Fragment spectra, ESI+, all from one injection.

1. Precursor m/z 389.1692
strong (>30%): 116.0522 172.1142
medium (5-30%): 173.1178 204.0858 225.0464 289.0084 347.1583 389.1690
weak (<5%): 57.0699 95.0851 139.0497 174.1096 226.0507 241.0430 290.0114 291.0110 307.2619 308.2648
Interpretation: Candidate ion formulas, none certain: C21H29N2OS2+ 0.24. RT = 590 s

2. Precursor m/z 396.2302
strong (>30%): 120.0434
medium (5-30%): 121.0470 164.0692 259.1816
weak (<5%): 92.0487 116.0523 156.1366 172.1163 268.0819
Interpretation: Candidate ion formulas, none certain: C20H34N3O3S+ 0.10. RT = 601 s

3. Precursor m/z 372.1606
strong (>30%): 132.0800 [C9H10N+] 175.1345 206.0985 [C12H16NS+]
medium (5-30%): 124.0210 [C6H6NS+] 133.0840 136.0207 [C7H6NS+] 137.0050 [C7H5OS+] 149.0589 [C9H9O2+] 169.0310 [C8H9O2S+] 176.1374 178.0313 [C9H8NOS+] 207.1017 272.0718 [C15H14NO2S+] 372.1603 [C21H26NO3S+ precursor]
weak (<5%): 81.0694 83.0843 95.0841 97.1003 109.0105 111.1168 117.0568 119.0727 150.0359 290.0815 319.2980 354.1504 355.3205
Interpretation: C21H26NO3S+; most likely C21H25NO3S as [M+H]+. No structure assigned. Estimated probability 0.86. RT = 591 s

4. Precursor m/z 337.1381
strong (>30%): 179.9924 [C8H6NS2+] 207.9872 [C9H6NOS2+]
medium (5-30%): 130.1574 [C8H20N+] 136.0212 [C7H6NS+]
weak (<5%): 86.0964 180.9971 181.9894 208.9886 209.9818 337.1398 [C17H25N2OS2+ precursor]
Interpretation: C17H25N2OS2+; most likely C17H24N2OS2 as [M+H]+. No structure assigned. Estimated probability 0.87. RT = 599 s.
Candidates for C17H24N2OS2 [M+H]+, with the chance of each: 2-(1,3-benzothiazol-2-ylsulfanyl)-N,N-dibutylacetamide, CCCCN(CCCC)C(=O)CSc1nc2ccccc2s1 11%; CC(C)(C)CC(C)(C)NC(=O)CSc1nc2ccccc2s1 6%; CC(C)CN(CC(C)C)C(=O)CSc1nc2ccccc2s1 5%; 2-(1,3-benzothiazol-2-ylsulfanyl)-N-octylacetamide, CCCCCCCCNC(=O)CSc1nc2ccccc2s1 5%; not listed 73%

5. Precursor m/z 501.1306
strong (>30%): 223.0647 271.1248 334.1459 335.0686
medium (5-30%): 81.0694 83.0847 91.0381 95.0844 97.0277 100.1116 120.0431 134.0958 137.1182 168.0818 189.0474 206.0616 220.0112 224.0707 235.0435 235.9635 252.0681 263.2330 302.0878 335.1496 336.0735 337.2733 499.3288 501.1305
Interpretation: By mass alone: 134.0958 C9H12N+, 100.1116 C6H14N+, 91.0381 C3H7O3+, 83.0847 C6H11+, 81.0694 C6H9+. RT = 597 s

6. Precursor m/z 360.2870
strong (>30%): 107.0481 [C7H7O+ hydroxybenzyl] 304.2244 [C19H30NO2+ (*c1cc(CCC(=O)NC2CCCCC2)cc(C(C)(C)C)c1O)]
medium (5-30%): 100.1114 [C6H14N+ (*NC1CCCCC1)] 163.1109 [C11H15O+] 248.1623 [C15H22NO2+] 305.2278 360.2866 [C23H38NO2+ precursor]
weak (<5%): 57.0696 [C4H9+ (*C(C)(C)C)] 83.0842 108.0524 121.0641 166.0850 249.1702 341.1128
Interpretation: Likely CC(C)(C)c1cc(CCC(=O)NC2CCCCC2)cc(C(C)(C)C)c1O (C23H37NO2, [M+H]+). Likely class: Benzene and substituted derivatives. Estimated probability 0.71. RT = 591 s.
Candidates for C23H37NO2 [M+H]+, with the chance of each: CC(C)(C)c1cc(CCC(=O)NC2CCCCC2)cc(C(C)(C)C)c1O 71%; not listed 29%

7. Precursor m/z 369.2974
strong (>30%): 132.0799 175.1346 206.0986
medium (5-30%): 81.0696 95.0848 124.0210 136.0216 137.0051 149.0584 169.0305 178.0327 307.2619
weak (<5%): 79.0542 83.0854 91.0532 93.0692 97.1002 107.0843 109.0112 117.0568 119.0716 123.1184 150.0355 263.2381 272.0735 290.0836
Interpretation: By mass alone: 132.0799 C9H10N+, 95.0848 C7H11+, 81.0696 C6H9+. RT = 591 s

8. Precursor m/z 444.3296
strong (>30%): 315.1781 [C16H27O6+ (*c1ccc(OCCOCCOCCOCCOCCO)cc1)] 427.3021 [C24H43O6+]
medium (5-30%): 89.0589 121.0639 [C8H9O+] 133.0849 152.0691 [C8H10NO2+] 165.0895 [C10H13O2+] 277.2146 316.1815 428.3072
weak (<5%): 57.0695 [C4H9+ (*C(C)(C)C)] 91.0536 93.0690 118.0773 120.0445 147.0803 177.1113 209.1149 [C12H17O3+] 227.1260 233.1876 [C16H25O+ (*CCOc1ccc(C(C)(C)CC(C)(C)C)cc1)] 321.2419 444.3272 [C24H46NO6+ precursor]
Interpretation: Likely CC(C)(C)CC(C)(C)c1ccc(OCCOCCOCCOCCOCCO)cc1 (C24H42O6, [M+NH4]+). Estimated probability 0.71. RT = 590 s.
Candidates for C24H42O6 [M+NH4]+, with the chance of each: CC(C)(C)CC(C)(C)c1ccc(OCCOCCOCCOCCOCCO)cc1 71%; not listed 29%

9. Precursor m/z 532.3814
strong (>30%): 89.0585 403.2296 [C20H35O8+ (*c1ccc(OCCOCCOCCOCCOCCOCCOCCO)cc1)] 515.3538 [C28H51O8+] 532.3801 [C28H54NO8+ precursor]
medium (5-30%): 121.0637 [C8H9O+] 133.0846 147.0791 [C10H11O+] 165.0905 [C10H13O2+] 177.1113 233.1883 [C16H25O+ (*CCOc1ccc(C(C)(C)CC(C)(C)C)cc1)] 277.2126 [C18H29O2+ (*CCOCCOc1ccc(C(C)(C)CC(C)(C)C)cc1)] 516.3578
weak (<5%): 45.0332 57.0696 87.0441 91.0524 93.0692 118.0762 119.0471 122.0677 149.0955 209.1152 221.1354 234.1910 321.2388 404.2334
Interpretation: Likely CC(C)(C)CC(C)(C)c1ccc(OCCOCCOCCOCCOCCOCCOCCO)cc1 (C28H50O8, [M+NH4]+). Likely class: Benzene and substituted derivatives. Estimated probability 0.76. RT = 589 s.
Candidates for C28H50O8 [M+NH4]+, with the chance of each: CC(C)(C)CC(C)(C)c1ccc(OCCOCCOCCOCCOCCOCCOCCO)cc1 76%; CCCCCC(C)(C)c1ccc(OCCOCCOCCOCCOCCOCCOCCO)cc1 4%; not listed 20%

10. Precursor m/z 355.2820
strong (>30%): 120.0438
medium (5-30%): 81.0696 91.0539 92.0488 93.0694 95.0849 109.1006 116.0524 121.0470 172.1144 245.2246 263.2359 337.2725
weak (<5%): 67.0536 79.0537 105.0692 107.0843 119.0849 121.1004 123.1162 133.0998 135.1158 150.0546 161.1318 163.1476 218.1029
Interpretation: Tentative composition C21H39O4+. Much of the strong signal is not assigned to this ion. RT = 597 s

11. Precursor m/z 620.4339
strong (>30%): 620.4334 [C32H62NO10+ precursor]
medium (5-30%): 89.0589 [C4H9O2+] 121.0639 [C8H9O+] 133.0849 [C6H13O3+] 147.0794 [C10H11O+] 233.1881 [C16H25O+] 277.2152 [C18H29O2+] 603.4077 [C32H59O10+]
weak (<5%): 45.0329 [C2H5O+] 57.0696 [C4H9+] 87.0437 [C4H7O2+] 90.0623 93.0685 122.0671 134.0926 135.0792 149.0948 [C10H13O+] 149.1326 165.0899 [C10H13O2+] 167.1070 177.1112 [C8H17O4+] 209.1171 221.1361 234.1905 278.2217 491.2845 604.4100 605.4182
Interpretation: Tentatively Igepal CA, CC(C)(C)CC(C)(C)c1ccc(OCCOCCOCCOCCOCCOCCOCCOCCOCCO)cc1 (C32H58O10, [M+NH4]+). Likely class: Benzene and substituted derivatives. Estimated probability 0.58. RT = 588 s.
Candidates for C32H58O10 [M+NH4]+, with the chance of each: Igepal CA, CC(C)(C)CC(C)(C)c1ccc(OCCOCCOCCOCCOCCOCCOCCOCCOCCO)cc1 58%; CCCCCCCCc1ccc(OCCOCCOCCOCCOCCOCCOCCOCCOCCO)cc1 13%; not listed 29%

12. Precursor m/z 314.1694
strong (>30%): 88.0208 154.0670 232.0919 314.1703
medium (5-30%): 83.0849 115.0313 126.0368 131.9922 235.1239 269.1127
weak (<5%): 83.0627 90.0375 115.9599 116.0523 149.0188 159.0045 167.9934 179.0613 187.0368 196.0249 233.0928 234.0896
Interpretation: By mass alone: 83.0849 C6H11+. Candidate ion formulas, none certain: C15H28N3S2+ 0.23. RT = 591 s

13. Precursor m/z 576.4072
strong (>30%): 559.3805 [C30H55O9+] 576.4071 [C30H58NO9+ precursor]
medium (5-30%): 89.0587 [C4H9O2+ (*CCOCCO)] 121.0638 [C8H9O+] 133.0849 [C6H13O3+ (*CCOCCOCCO)] 147.0789 [C10H11O+] 177.1110 [C8H17O4+ (*CCOCCOCCOCCO)] 233.1882 [C16H25O+ (*CCOc1ccc(C(C)(C)CC(C)(C)C)cc1)] 277.2136 [C18H29O2+ (*CCOCCOc1ccc(C(C)(C)CC(C)(C)C)cc1)] 447.2572 [C22H39O9+ (*c1ccc(OCCOCCOCCOCCOCCOCCOCCOCCO)cc1)] 560.3857
weak (<5%): 45.0332 57.0694 [C4H9+ (*C(C)(C)C)] 93.0691 119.0487 119.0855 122.0677 134.0883 149.0935 165.0889 [C10H13O2+] 221.1369 234.1929 278.2167 321.2415 448.2613 561.3859
Interpretation: Likely Anapoe-X-114, CC(C)(C)CC(C)(C)c1ccc(OCCOCCOCCOCCOCCOCCOCCOCCO)cc1 (C30H54O9, [M+NH4]+). Likely class: Benzene and substituted derivatives. Estimated probability 0.74. RT = 589 s.
Candidates for C30H54O9 [M+NH4]+, with the chance of each: Anapoe-X-114, CC(C)(C)CC(C)(C)c1ccc(OCCOCCOCCOCCOCCOCCOCCOCCO)cc1 74%; CCCCCCCCc1ccc(OCCOCCOCCOCCOCCOCCOCCOCCO)cc1 4%; not listed 22%

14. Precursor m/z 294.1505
strong (>30%): 116.0520 [C5H10NS+] 151.1106 [C10H15O+] 152.1062 [C9H14NO+] 172.1139 [C9H18NS+] 294.1493 [C16H24NO2S+ precursor]
medium (5-30%): 57.0693 [C4H9+] 59.9894 [CH2NS+] 69.0713 77.0381 [C6H5+] 79.0528 [C6H7+] 81.0687 [C6H9+] 83.0485 [C5H7O+] 88.0207 [C3H6NS+] 91.0522 93.0686 [C7H9+] 95.0483 [C6H7O+] 95.0847 [C7H11+] 97.1015 [C7H13+] 105.0695 [C8H9+] 107.0846 [C8H11+] 109.1011 [C8H13+] 119.0850 [C9H11+] 121.1015 [C9H13+] 134.0148 147.1156 [C11H15+] 153.1079 163.0572 [C10H11S+] 277.2133
Interpretation: C16H24NO2S+; most likely C16H23NO2S as [M+H]+. No structure assigned. Estimated probability 0.78. RT = 600 s

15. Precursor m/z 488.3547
strong (>30%): 121.0637 [C8H9O+] 359.2040 [C18H31O7+ (*c1ccc(OCCOCCOCCOCCOCCOCCO)cc1)] 471.3285 [C26H47O7+]
medium (5-30%): 89.0589 133.0851 147.0799 [C10H11O+] 165.0899 [C10H13O2+] 177.1112 233.1879 [C16H25O+ (*CCOc1ccc(C(C)(C)CC(C)(C)C)cc1)] 277.2139 360.2093 472.3314 488.3556 [C26H50NO7+ precursor]
weak (<5%): 45.0330 57.0690 88.0204 91.0539 [C7H7+] 93.0684 119.0852 120.0435 122.0665 135.0795 209.1160 [C12H17O3+] 271.1524 315.1745 321.2386 371.1509 473.3383
Interpretation: Likely CC(C)(C)CC(C)(C)c1ccc(OCCOCCOCCOCCOCCOCCO)cc1 (C26H46O7, [M+NH4]+). Likely class: Benzene and substituted derivatives. Estimated probability 0.76. RT = 589 s.
Candidates for C26H46O7 [M+NH4]+, with the chance of each: CC(C)(C)CC(C)(C)c1ccc(OCCOCCOCCOCCOCCOCCO)cc1 76%; not listed 24%

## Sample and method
Instrument: ESI-qQTOF Impact II
Sample metadata: medium: A1 medium; run type: medium control
Title: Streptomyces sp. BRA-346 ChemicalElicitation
Keywords: Marine Bacteria, Chemical Elicitation, Epoxyketone peptides, Proteasome inhibitors, Metabolomics, NP3_MS_Workflow
